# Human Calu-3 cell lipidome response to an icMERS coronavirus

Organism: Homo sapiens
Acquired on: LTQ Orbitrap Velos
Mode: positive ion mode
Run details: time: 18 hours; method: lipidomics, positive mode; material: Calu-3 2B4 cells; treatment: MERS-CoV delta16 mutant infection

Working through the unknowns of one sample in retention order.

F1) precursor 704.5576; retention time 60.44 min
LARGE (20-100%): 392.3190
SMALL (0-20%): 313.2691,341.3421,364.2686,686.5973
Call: Ion formula C39H79NO7P+; adduct and structure open. This scan alone may not settle the call. Some main peaks are unassigned, so the spectrum may be mixed.

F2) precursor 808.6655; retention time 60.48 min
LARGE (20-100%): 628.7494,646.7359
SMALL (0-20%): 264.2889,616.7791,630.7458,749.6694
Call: Ion formula C48H90NO8+; adduct and structure open. This scan alone may not settle the call. Some main peaks are unassigned, so the spectrum may be mixed.

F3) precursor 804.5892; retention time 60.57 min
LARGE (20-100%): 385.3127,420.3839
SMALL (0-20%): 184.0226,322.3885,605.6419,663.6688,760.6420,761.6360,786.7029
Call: Ion formula C47H83NO7P+; adduct and structure open. Likely class: Glycerophospholipids. This scan alone may not settle the call.
Peak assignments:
  420.3839: C27H50NO2+

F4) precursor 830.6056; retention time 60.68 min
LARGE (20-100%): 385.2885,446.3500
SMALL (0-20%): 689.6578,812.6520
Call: Best ion formula, uncertain: C49H85NO7P+.

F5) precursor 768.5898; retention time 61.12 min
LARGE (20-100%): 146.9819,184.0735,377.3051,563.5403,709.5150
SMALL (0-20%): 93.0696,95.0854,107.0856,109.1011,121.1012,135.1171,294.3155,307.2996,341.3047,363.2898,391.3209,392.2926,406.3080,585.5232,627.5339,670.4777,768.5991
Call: Best ion formula, uncertain: C44H83NO7P+. This scan alone may not settle the call.
Peak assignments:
  768.5991: C44H83NO7P+ (precursor)
  709.5150: C41H74O7P+ loss of C3H9N
  627.5339: C41H71O4+
  585.5232: C39H69O3+
  563.5403: C37H71O3+
  406.3080: C21H45NO4P+
  392.2926: C20H43NO4P+
  391.3209: C25H43O3+
  377.3051: C24H41O3+
  363.2898: C23H39O3+
  307.2996: C21H39O+
  294.3155: C20H40N+
  184.0735: C5H15NO4P+
  135.1171: C10H15+
  121.1012: C9H13+
  109.1011: C8H13+
  95.0854: C7H11+
  93.0696: C7H9+

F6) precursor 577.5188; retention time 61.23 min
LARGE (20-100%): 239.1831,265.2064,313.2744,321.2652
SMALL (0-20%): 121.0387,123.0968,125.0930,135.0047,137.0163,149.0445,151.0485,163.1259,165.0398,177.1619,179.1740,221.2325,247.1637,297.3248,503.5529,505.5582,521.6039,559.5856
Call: Best ion formula, uncertain: C37H69O4+. This scan alone may not settle the call.

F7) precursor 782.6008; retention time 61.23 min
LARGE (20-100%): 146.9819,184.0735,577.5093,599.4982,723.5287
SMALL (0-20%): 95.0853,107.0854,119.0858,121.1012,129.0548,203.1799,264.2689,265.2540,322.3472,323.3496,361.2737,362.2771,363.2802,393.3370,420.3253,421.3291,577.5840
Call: Neutral losses: C3H9N to 723.5287. Fragments with one fitting formula: 95.0853 C7H11+. No formula scored well. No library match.

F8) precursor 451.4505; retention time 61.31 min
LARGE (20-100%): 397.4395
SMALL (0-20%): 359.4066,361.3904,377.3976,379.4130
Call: Formula candidates: C30H59O2+ 0.39. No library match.

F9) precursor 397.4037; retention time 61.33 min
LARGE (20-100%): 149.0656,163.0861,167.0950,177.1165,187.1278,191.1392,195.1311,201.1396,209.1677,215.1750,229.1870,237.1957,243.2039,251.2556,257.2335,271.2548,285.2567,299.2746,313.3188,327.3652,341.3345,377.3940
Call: Best ion formula, uncertain: C26H53O2+. Some main peaks are unassigned, so the spectrum may be mixed.

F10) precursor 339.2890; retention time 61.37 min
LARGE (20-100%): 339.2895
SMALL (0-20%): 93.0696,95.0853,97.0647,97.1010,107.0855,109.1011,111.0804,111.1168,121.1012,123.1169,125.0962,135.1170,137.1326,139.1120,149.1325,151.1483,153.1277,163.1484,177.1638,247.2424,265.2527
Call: Likely formula C21H40O4 ([M+H-H2O]+, ion C21H39O3+).
Peak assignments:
  339.2895: C21H39O3+ (precursor)
  265.2527: C18H33O+ loss of C3H6O2
  247.2424: C18H31+ loss of C3H8O3
  177.1638: C13H21+
  163.1484: C12H19+
  153.1277: C10H17O+
  151.1483: C11H19+
  149.1325: C11H17+
  139.1120: C9H15O+
  137.1326: C10H17+
  135.1170: C10H15+
  125.0962: C8H13O+
  123.1169: C9H15+
  121.1012: C9H13+
  111.1168: C8H15+
  111.0804: C7H11O+
  109.1011: C8H13+
  107.0855: C8H11+
  97.1010: C7H13+
  97.0647: C6H9O+
  95.0853: C7H11+
  93.0696: C7H9+

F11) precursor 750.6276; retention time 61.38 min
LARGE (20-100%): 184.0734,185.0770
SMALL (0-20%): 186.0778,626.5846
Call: Best ion formula, uncertain: C42H87NO7P+. What was isolated is the M+2 isotope of that ion.

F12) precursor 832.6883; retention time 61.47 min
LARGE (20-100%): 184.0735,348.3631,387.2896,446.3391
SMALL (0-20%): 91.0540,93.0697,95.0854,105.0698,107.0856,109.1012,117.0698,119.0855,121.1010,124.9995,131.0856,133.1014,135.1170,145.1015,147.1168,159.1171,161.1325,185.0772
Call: Fragments with one fitting formula: 159.1171 C12H15+, 147.1168 C11H15+, 145.1015 C11H13+, 135.1170 C10H15+, 133.1014 C10H13+, 131.0856 C10H11+, 121.1010 C9H13+, 119.0855 C9H11+, 117.0698 C9H9+, 109.1012 C8H13+, 107.0856 C8H11+, 105.0698 C8H9+, 95.0854 C7H11+, 93.0697 C7H9+, 91.0540 C7H7+. Commonly read as 91.0540 (benzyl or tropylium), though other structures fit. No formula scored well. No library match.

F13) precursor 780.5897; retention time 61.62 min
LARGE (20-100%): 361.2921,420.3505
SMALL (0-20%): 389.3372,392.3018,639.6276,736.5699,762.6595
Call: Ion formula C45H83NO7P+; adduct and structure open. Likely class: Glycerophospholipids. This scan alone may not settle the call.

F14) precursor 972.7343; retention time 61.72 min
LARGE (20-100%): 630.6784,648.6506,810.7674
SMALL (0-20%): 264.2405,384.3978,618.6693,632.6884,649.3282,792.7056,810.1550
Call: Ion formula C54H102NO13+; adduct and structure open. This scan alone may not settle the call.

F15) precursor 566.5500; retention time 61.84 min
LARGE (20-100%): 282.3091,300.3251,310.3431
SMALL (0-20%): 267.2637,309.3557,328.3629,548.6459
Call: Best ion formula, uncertain: C36H72NO3+. This scan alone may not settle the call. Some main peaks are unassigned, so the spectrum may be mixed.

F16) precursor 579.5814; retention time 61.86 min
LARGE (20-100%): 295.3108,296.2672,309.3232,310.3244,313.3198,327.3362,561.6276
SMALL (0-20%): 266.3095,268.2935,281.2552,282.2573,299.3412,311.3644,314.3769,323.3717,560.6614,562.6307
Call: Ion formula C37H75N2O2+; adduct and structure open. This scan alone may not settle the call.

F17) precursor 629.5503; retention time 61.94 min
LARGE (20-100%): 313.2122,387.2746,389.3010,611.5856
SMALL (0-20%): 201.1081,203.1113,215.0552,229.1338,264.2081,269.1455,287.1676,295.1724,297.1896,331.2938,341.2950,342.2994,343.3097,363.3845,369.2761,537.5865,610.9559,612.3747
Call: Ion formula C41H73O4+; adduct and structure open. This scan alone may not settle the call. Some main peaks are unassigned, so the spectrum may be mixed.

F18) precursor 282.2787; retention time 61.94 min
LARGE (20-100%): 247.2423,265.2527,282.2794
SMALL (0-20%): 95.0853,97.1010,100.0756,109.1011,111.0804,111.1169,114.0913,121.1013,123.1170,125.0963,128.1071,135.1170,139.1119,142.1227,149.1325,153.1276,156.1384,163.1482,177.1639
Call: A weak lead: FA 18:1 amide, C18H35NO, [M+H]+.
Peak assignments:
  282.2794: C18H36NO+ (precursor)
  265.2527: C18H33O+ loss of NH3
  247.2423: C18H31+ loss of H2O + NH3
  156.1384: C9H18NO+
  153.1276: C10H17O+
  149.1325: C11H17+
  142.1227: C8H16NO+
  139.1119: C9H15O+
  135.1170: C10H15+
  128.1071: C7H14NO+
  125.0963: C8H13O+
  123.1170: C9H15+
  121.1013: C9H13+
  114.0913: C6H12NO+
  111.1169: C8H15+
  111.0804: C7H11O+
  109.1011: C8H13+
  100.0756: C5H10NO+
  97.1010: C7H13+
  95.0853: C7H11+

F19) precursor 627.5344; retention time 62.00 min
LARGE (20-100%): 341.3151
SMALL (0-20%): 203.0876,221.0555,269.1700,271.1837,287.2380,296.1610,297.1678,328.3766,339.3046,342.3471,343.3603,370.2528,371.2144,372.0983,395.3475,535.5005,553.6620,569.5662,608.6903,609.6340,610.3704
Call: Ion formula C41H71O4+; adduct and structure open. This scan alone may not settle the call. Some main peaks are unassigned, so the spectrum may be mixed.

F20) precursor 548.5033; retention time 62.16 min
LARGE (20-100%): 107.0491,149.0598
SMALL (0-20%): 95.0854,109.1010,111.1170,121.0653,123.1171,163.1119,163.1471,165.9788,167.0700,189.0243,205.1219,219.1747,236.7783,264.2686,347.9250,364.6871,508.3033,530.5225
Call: Likely Irganox 1076, CCCCCCCCCCCCCCCCCCOC(=O)CCc1cc(C(C)(C)C)c(O)c(C(C)(C)C)c1 or a close isomer (C35H62O3, [M+NH4]+). Likely class: Fatty Acyls.
Ranked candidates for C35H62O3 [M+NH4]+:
  0.79 Irganox 1076, CCCCCCCCCCCCCCCCCCOC(=O)CCc1cc(C(C)(C)C)c(O)c(C(C)(C)C)c1
  0.21 not listed
Peak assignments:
  167.0700: C9H11O3+
  163.1119: C11H15O+
  149.0598: C9H9O2+
  123.1171: C9H15+
  107.0491: C7H7O+
  95.0854: C7H11+

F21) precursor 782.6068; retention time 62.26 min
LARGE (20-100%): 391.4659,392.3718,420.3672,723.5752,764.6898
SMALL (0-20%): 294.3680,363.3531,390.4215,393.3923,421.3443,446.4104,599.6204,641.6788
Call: Ion formula C45H85NO7P+; adduct and structure open. This scan alone may not settle the call. Some main peaks are unassigned, so the spectrum may be mixed.

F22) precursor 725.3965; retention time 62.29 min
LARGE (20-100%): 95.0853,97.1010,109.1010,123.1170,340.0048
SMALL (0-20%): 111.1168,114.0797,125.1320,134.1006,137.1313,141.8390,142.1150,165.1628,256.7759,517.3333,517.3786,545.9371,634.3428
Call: Fragments with one fitting formula: 125.1320 C9H17+, 123.1170 C9H15+, 111.1168 C8H15+, 109.1010 C8H13+, 97.1010 C7H13+, 95.0853 C7H11+. No formula scored well. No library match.
